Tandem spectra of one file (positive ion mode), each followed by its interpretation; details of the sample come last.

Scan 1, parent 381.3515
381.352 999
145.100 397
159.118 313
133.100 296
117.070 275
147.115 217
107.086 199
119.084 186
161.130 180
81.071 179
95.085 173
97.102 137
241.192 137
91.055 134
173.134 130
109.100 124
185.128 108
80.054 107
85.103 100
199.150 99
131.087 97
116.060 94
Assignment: Tentative composition C28H45+. Retention 7.8 min.

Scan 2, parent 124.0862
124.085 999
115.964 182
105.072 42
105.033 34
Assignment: Likely inorganic or metal-containing ion. This scan alone may not settle the call. (p = 0.72). Retention 7.9 min.

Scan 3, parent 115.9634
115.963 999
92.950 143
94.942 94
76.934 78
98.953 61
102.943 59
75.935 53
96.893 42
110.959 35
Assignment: Likely inorganic or metal-containing ion. (p = 0.80). Retention 7.9 min.

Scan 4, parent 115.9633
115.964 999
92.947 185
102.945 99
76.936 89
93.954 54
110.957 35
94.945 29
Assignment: Likely inorganic or metal-containing ion. (p = 0.80). Retention 7.9 min.

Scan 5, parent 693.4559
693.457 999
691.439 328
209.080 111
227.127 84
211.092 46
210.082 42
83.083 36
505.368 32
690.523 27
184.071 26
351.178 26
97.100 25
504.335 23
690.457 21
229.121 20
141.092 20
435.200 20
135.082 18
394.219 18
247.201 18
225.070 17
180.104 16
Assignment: The ion is C37H66NaO10+. This scan alone may not settle the call. Retention 7.9 min.

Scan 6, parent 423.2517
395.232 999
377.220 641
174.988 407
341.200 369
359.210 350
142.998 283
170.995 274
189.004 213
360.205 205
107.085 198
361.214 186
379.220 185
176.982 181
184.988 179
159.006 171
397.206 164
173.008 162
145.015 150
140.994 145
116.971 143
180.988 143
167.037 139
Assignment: By mass alone: 173.008 C6H5O6+, 107.085 C8H11+. Formula: undetermined. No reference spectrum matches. Retention 7.9 min.

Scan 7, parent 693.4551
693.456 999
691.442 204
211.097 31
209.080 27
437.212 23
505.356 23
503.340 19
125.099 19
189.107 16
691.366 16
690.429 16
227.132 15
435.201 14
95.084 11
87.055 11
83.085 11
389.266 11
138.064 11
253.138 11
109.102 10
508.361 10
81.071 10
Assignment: The ion is C37H66NaO10+. Another ion of the same compound would help confirm this. Retention 7.9 min.

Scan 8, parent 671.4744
227.127 999 C12H19O4+
415.234 500
483.372 431
653.470 427
397.222 417 C21H33O7+
125.096 380 C8H13O+
189.112 227 C9H17O4+
484.371 199
228.134 175
654.466 160 C37H66O9+•
97.100 151 C7H13+
171.103 138
416.240 120
669.483 111
667.783 106
398.222 100
135.081 78 C9H11O+
245.134 68
440.415 55
655.491 51
668.498 51
85.105 50
Assignment: Tentative composition C37H67O10+. Retention 7.9 min.

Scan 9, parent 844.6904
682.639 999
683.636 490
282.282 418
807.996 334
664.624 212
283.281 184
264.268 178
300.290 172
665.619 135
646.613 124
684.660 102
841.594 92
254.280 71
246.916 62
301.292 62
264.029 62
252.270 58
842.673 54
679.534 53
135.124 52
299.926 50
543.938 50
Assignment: The ion is C48H94NO10+. This scan alone may not settle the call. Retention 7.9 min.

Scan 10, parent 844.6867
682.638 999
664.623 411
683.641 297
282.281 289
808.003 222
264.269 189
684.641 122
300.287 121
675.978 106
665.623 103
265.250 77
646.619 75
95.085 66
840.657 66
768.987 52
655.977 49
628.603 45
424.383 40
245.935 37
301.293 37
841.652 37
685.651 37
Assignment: The ion is C48H94NO10+. Retention 7.9 min.

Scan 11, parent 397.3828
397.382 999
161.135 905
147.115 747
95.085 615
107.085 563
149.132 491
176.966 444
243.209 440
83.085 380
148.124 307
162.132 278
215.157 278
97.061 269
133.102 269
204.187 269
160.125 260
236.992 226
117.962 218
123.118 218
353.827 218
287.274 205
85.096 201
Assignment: Tentative composition C29H49+. Much of the strong signal is not assigned to this ion. Retention 8.0 min.

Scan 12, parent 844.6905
682.635 999 C42H84NO5+ (loss of C6H10O5)
683.641 564
664.620 436 C42H82NO4+ (loss of C6H12O6)
282.276 348
264.268 324 C18H34N+
808.003 317
665.617 193
300.288 190 C18H38NO2+
99.076 157
646.608 135
768.473 109
841.654 81
212.915 80
281.079 77
563.994 77
418.865 76
842.669 64
111.117 62 C8H15+
201.095 62
396.388 62
675.979 62
248.912 61
Assignment: Likely the lipid HexCer 42:1;O4 (C48H93NO10, [M+H]+). This scan alone may not settle the call. (p = 0.82). Retention 8.0 min.

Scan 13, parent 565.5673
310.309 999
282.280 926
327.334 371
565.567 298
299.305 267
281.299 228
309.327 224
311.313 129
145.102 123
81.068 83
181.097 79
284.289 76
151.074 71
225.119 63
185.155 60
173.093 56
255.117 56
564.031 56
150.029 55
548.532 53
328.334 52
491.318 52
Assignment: The ion is C36H73N2O2+. This scan alone may not settle the call. Retention 8.0 min.

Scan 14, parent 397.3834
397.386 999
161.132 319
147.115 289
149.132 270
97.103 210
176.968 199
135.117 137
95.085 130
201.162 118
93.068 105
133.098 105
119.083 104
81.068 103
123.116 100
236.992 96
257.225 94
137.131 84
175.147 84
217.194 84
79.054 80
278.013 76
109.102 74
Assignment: By mass alone: 161.132 C12H17+, 149.132 C11H17+, 123.116 C9H15+, 95.085 C7H11+, 79.054 C6H7+. Formula: undetermined. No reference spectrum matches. Retention 8.0 min.

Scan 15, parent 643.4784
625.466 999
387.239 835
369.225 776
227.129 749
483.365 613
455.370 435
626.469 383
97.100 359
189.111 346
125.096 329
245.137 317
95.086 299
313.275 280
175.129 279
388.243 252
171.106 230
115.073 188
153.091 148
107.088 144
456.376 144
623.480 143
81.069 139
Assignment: Tentative composition C36H67O9+. Retention 8.0 min.

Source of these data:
Species: Homo sapiens
Instrument: maXis
This injection: clinical group: vaginal birth; extract: 90% EtOH; treatment: antibiotic use within <6 months; material: stool
Title: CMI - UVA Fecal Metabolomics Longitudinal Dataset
Keywords: CMI, GNPS, Fecal, Metabolomics
Repository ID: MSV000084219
